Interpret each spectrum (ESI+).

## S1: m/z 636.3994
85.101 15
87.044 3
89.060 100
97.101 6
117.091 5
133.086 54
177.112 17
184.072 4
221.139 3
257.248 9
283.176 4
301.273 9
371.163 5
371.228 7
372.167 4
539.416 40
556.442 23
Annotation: Tentatively CCCCCCCCCCCCOCCOCCOCCOCCOCCOCCOCCOCCOS(=O)(=O)O or a related isomer (C28H58O12S, [M+NH4]+). Likely class: Organic sulfuric acids and derivatives. Elutes at 13.0 min.
Structure candidates for C28H58O12S [M+NH4]+, most likely first: CCCCCCCCCCCCOCCOCCOCCOCCOCCOCCOCCOCCOS(=O)(=O)O: 0.42; none of these: 0.58

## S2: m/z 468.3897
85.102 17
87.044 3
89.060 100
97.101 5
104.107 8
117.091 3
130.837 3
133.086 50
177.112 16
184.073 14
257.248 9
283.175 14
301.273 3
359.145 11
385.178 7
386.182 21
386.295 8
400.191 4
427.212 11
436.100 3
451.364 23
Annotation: Tentatively Hexaethylene glycol monododecyl ether, CCCCCCCCCCCCOCCOCCOCCOCCOCCOCCO or a related isomer (C24H50O7, [M+NH4]+). Likely class: Organooxygen compounds. Elutes at 13.0 min.
Structure candidates for C24H50O7 [M+NH4]+, most likely first: Hexaethylene glycol monododecyl ether, CCCCCCCCCCCCOCCOCCOCCOCCOCCOCCO: 0.54; none of these: 0.46

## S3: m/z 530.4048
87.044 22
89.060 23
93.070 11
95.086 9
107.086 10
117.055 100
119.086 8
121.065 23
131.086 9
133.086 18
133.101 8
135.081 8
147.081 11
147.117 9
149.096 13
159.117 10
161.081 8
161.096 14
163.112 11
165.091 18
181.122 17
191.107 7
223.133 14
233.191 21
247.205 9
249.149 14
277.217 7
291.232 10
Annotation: Ion C29H56NO7+, likely [M+NH4]+ of C29H52O7; structure open. Elutes at 10.8 min.

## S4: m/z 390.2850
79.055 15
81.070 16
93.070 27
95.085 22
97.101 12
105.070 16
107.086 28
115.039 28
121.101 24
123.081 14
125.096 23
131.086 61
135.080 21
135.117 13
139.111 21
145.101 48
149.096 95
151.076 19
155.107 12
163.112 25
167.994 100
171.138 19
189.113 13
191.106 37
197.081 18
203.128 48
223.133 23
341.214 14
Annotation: Ion C20H40NO6+, likely [M+NH4]+ of C20H36O6; structure open. This scan alone may not settle the call. Elutes at 10.8 min.

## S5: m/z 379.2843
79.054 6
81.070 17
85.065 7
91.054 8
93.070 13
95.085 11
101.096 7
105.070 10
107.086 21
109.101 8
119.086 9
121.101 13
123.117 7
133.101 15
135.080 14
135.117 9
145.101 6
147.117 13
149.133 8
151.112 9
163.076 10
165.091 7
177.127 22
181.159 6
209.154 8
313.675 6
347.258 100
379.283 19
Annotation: Ion C23H39O4+, likely [M+H]+ of C23H38O4; structure open. Elutes at 10.8 min.

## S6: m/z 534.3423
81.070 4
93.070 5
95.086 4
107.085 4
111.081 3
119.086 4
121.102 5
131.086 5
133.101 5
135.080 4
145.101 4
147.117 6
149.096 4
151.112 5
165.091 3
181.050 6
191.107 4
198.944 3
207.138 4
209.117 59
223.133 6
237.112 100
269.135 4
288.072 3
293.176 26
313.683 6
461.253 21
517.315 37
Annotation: Ion C30H48NO7+, likely [M+NH4]+ of C30H44O7; structure open. Elutes at 11.0 min.

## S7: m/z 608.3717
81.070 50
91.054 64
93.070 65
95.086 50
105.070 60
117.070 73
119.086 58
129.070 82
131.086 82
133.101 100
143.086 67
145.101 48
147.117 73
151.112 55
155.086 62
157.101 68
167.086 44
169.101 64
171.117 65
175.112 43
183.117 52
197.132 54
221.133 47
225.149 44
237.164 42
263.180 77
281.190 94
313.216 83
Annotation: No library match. Ranked ion formulas (unconfirmed): C33H55NO7P+, score 0.55. The first would be C33H54NO7P as [M+H]+. Small ions: 147.117 C11H15+, 131.086 C10H11+, 129.070 C10H9+. Elutes at 11.5 min.

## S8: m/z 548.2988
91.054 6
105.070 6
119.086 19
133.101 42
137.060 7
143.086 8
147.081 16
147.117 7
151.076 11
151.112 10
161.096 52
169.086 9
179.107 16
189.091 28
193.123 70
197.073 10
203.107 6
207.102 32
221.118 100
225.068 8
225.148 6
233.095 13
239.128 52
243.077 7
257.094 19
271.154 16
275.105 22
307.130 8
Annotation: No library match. Ranked ion formulas (unconfirmed): C26H47NO9P+, score 0.72. Small ions: 151.112 C10H15O+, 151.076 C9H11O2+, 119.086 C9H11+. Elutes at 10.9 min.

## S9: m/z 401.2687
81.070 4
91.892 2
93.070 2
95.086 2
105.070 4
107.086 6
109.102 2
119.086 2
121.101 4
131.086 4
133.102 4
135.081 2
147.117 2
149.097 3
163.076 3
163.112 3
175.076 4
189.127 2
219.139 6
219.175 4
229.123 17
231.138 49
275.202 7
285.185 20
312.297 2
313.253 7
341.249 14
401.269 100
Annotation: Ion C25H37O4+, likely [M+H]+ of C25H36O4; structure open. Elutes at 10.8 min.

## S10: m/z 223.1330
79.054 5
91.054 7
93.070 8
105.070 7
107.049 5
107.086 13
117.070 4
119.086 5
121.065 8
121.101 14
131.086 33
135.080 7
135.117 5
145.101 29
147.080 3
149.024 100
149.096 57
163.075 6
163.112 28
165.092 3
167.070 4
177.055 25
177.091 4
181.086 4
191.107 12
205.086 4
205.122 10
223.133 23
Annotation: Ion formula C13H19O3+; adduct and structure open. Elutes at 14.4 min.

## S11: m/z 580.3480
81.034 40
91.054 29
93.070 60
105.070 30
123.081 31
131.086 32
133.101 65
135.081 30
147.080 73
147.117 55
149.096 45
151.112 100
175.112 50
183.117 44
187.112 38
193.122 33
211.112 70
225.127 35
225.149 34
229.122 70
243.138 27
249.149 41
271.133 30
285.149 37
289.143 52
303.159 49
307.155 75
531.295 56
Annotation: Ion C31H50NO9+, likely [M+NH4]+ of C31H46O9; structure open. Elutes at 10.8 min.

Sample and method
Source given for the study: Ocean Environmental Samples
Mass spectrometer: Q Exactive
Sample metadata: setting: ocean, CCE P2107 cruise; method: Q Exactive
Title: 220420 CCEP2107JA EnvMetabOrbi
MassIVE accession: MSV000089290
